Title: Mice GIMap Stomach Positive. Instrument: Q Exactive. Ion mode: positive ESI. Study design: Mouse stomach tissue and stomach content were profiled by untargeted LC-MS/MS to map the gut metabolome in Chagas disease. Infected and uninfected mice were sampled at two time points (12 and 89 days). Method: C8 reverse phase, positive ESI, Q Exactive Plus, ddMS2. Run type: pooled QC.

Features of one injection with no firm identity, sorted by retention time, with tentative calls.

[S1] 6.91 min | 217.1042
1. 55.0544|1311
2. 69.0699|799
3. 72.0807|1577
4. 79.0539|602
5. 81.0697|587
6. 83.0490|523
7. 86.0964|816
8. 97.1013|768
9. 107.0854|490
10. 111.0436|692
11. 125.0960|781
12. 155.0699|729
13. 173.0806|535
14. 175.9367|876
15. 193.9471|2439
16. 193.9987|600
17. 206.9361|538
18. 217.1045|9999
By mass alone: 107.0854 C8H11+, 86.0964 C5H12N+, 81.0697 C6H9+, 79.0539 C6H7+, 72.0807 C4H10N+, 55.0544 C4H7+. Possible markers: 86.0964 (leucine or isoleucine immonium). Formula: undetermined. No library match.

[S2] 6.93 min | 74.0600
1. 56.0497|7743 [C3H6N+ (H2O lost)]
2. 57.0337|2658 [C3H5O+ (NH3 lost)]
3. 57.0701|371
4. 74.0600|9999 [C3H8NO+ (precursor)]
[M+H]+ of C3H7NO; best candidate, uncertain: Aminoacetone, CC(=O)CN. Estimated probability 0.52.
Structure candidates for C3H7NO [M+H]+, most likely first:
52% Aminoacetone, CC(=O)CN
48% something else

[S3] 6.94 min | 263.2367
1. 55.0545|1669 [C4H7+]
2. 67.0543|5727 [C5H7+]
3. 79.0541|1937 [C6H7+]
4. 81.0698|6201 [C6H9+]
5. 91.0541|2164 [C7H7+]
6. 93.0697|2499 [C7H9+]
7. 95.0854|5610 [C7H11+]
8. 105.0698|1975 [C8H9+]
9. 107.0854|2220 [C8H11+]
10. 109.1011|3176 [C8H13+]
11. 119.0854|1761 [C9H11+]
12. 121.1009|1859 [C9H13+]
13. 133.1013|1898 [C10H13+]
14. 198.9687|3518
15. 206.9761|2788
16. 221.9837|1974
17. 245.2259|5610 [C18H29+ (H2O lost)]
18. 263.2365|9999 [C18H31O+ (precursor)]
Ion formula C18H31O+; adduct and structure open. Estimated probability 1.00.

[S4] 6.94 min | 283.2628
1. 55.0545|3960 [C4H7+]
2. 57.0701|5058 [C4H9+]
3. 67.0544|2428 [C5H7+]
4. 69.0699|5761 [C5H9+]
5. 71.0855|3994 [C5H11+]
6. 79.0540|2137 [C6H7+]
7. 81.0698|4372 [C6H9+]
8. 83.0853|4585 [C6H11+]
9. 85.1011|2365 [C6H13+]
10. 93.0697|3498 [C7H9+]
11. 95.0854|4221 [C7H11+]
12. 97.1009|3208 [C7H13+]
13. 107.0855|2905 [C8H11+]
14. 109.1006|2118 [C8H13+]
15. 121.1010|2783 [C9H13+]
16. 135.1167|2705 [C10H15+]
17. 151.0613|9999
18. 247.2418|2883 [C18H31+ (2 H2O lost)]
Ion formula C18H35O2+; adduct and structure open. Class: Fatty Acyls. Estimated probability 1.00.

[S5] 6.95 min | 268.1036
1. 136.0616|9999 [C5H6N5+]
2. 188.8958|1733
3. 205.8990|355
4. 206.9060|403
5. 216.8907|3410
6. 226.8751|613
7. 234.9010|606
8. 244.8856|3210
9. 245.0469|856
10. 268.1035|960 [C10H14N5O4+ (precursor)]
Likely Adenosine, Nc1ncnc2c1ncn2C1OC(CO)C(O)C1O or a close isomer (C10H13N5O4, [M+H]+). Class: Purine nucleosides. Estimated probability 0.74.
Structure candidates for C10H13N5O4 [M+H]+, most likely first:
39% Adenosine, Nc1ncnc2c1ncn2C1OC(CO)C(O)C1O
61% something else

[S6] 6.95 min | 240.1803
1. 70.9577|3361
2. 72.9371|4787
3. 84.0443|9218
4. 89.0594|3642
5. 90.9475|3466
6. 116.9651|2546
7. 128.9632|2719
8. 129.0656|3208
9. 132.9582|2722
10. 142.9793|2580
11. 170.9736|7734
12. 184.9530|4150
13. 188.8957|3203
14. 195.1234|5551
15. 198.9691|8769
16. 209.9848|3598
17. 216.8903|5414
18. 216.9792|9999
Ion formula probably C10H26NO5+. This spectrum alone may not be enough to confirm it. Some main peaks are unassigned, so the spectrum may be mixed.

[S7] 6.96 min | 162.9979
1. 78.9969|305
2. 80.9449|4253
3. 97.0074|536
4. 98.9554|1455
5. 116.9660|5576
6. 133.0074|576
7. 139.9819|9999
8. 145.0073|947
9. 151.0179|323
Likely inorganic or metal-containing ion. This scan alone may not settle the call. Estimated probability 0.78.

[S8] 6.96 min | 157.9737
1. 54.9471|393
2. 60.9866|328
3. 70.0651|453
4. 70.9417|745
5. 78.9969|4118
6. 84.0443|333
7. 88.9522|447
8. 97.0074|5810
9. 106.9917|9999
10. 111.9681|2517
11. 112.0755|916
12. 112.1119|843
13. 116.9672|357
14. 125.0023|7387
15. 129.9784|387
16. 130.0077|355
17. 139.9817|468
Mass differences fit CH2O2 to 111.9681. Formula: undetermined. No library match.
